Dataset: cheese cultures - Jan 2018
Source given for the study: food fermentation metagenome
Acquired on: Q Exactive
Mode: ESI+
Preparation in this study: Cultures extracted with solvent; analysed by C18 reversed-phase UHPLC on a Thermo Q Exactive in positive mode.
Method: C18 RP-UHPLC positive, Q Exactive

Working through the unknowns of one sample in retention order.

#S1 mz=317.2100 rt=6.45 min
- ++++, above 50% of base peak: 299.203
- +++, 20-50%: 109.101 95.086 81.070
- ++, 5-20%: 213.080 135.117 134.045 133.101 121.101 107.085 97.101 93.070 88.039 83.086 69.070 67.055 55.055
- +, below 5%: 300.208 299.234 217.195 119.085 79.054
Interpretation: Ion formula probably C20H29O3+.
Annotated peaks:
- 217.195 C16H25+ loss of C4H4O3
- 135.117 C10H15+ loss of C10H14O3
- 133.101 C10H13+ loss of C10H16O3
- 121.101 C9H13+ loss of C11H16O3
- 119.085 C9H11+ loss of C11H18O3
- 109.101 C8H13+
- 107.085 C8H11+
- 97.101 C7H13+
- 95.086 C7H11+
- 93.070 C7H9+
- 83.086 C6H11+
- 81.070 C6H9+
- 79.054 C6H7+
- 69.070 C5H9+
- 67.055 C5H7+
- 55.055 C4H7+

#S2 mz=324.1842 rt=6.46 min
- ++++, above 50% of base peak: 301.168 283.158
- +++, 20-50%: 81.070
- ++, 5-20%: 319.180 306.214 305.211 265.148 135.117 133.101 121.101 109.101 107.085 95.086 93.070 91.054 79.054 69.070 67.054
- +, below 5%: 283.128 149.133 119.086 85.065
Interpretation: Fragments with one fitting formula: 135.117 C10H15+, 133.101 C10H13+, 121.101 C9H13+, 109.101 C8H13+, 107.085 C8H11+, 95.086 C7H11+, 93.070 C7H9+, 91.054 C7H7+, 81.070 C6H9+, 79.054 C6H7+, 69.070 C5H9+, 67.054 C5H7+.

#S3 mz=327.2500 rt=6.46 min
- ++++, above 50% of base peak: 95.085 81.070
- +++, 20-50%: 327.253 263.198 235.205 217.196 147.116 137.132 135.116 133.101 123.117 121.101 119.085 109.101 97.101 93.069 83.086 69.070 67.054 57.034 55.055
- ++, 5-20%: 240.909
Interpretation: Fragments with one fitting formula: 123.117 C9H15+, 121.101 C9H13+, 119.085 C9H11+, 109.101 C8H13+, 97.101 C7H13+, 95.085 C7H11+, 93.069 C7H9+, 83.086 C6H11+, 81.070 C6H9+, 69.070 C5H9+, 67.054 C5H7+, 57.034 C3H5O+, 55.055 C4H7+. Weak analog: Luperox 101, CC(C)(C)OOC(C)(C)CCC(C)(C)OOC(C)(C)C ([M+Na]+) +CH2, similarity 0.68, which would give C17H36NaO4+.

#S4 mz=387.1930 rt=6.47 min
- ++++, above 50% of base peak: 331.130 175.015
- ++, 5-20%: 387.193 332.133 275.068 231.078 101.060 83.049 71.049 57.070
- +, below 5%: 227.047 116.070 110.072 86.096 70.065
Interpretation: Ion formula probably C21H27N2O5+.
Annotated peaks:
- 387.193 C21H27N2O5+ precursor
- 331.130 C17H19N2O5+ loss of C4H8
- 116.070 C5H10NO2+
- 101.060 C5H9O2+
- 83.049 C5H7O+
- 71.049 C4H7O+
- 57.070 C4H9+

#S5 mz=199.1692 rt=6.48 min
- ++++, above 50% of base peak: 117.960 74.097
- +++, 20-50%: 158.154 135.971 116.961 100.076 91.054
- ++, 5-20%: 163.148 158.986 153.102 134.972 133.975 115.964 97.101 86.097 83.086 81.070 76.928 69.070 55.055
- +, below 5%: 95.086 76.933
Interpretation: Ion C12H23O2+, likely [M+H]+ of C12H22O2; structure open. Much of the strong signal is not assigned to this ion.

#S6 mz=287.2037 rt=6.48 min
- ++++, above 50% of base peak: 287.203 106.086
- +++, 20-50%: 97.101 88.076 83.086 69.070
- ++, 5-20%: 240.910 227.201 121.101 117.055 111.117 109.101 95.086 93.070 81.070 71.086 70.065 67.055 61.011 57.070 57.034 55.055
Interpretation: Fragments with one fitting formula: 111.117 C8H15+, 109.101 C8H13+, 106.086 C4H12NO2+, 97.101 C7H13+, 95.086 C7H11+, 88.076 C4H10NO+, 83.086 C6H11+, 81.070 C6H9+, 71.086 C5H11+, 70.065 C4H8N+, 69.070 C5H9+, 67.055 C5H7+, 57.070 C4H9+, 57.034 C3H5O+, 55.055 C4H7+.

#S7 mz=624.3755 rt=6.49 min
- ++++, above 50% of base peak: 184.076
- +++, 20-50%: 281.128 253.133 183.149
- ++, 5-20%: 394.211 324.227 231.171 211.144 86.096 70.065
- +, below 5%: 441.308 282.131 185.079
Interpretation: Fragments with one fitting formula: 86.096 C5H12N+, 70.065 C4H8N+. Commonly read as 70.065 (proline immonium), though other structures fit.

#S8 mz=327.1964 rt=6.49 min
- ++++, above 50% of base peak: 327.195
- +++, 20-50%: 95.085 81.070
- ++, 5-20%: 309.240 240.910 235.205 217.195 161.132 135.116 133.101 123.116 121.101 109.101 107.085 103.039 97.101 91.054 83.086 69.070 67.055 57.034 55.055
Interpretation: Ion C16H32NaO3S+, likely [M+Na]+ of C16H32O3S; structure open. This ion alone may not settle the call.
Annotated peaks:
- 327.195 C16H32NaO3S+ precursor
- 235.205 C16H27O+ loss of H5NaO2S
- 217.195 C16H25+ loss of H7NaO3S
- 161.132 C12H17+ loss of C4H15NaO3S
- 135.116 C10H15+ loss of C6H17NaO3S
- 133.101 C10H13+ loss of C6H19NaO3S
- 123.116 C9H15+
- 121.101 C9H13+
- 109.101 C8H13+
- 107.085 C8H11+
- 103.039 C4H7O3+
- 97.101 C7H13+
- 95.085 C7H11+
- 91.054 C7H7+
- 83.086 C6H11+
- 81.070 C6H9+
- 69.070 C5H9+
- 67.055 C5H7+
- 57.034 C3H5O+
- 55.055 C4H7+
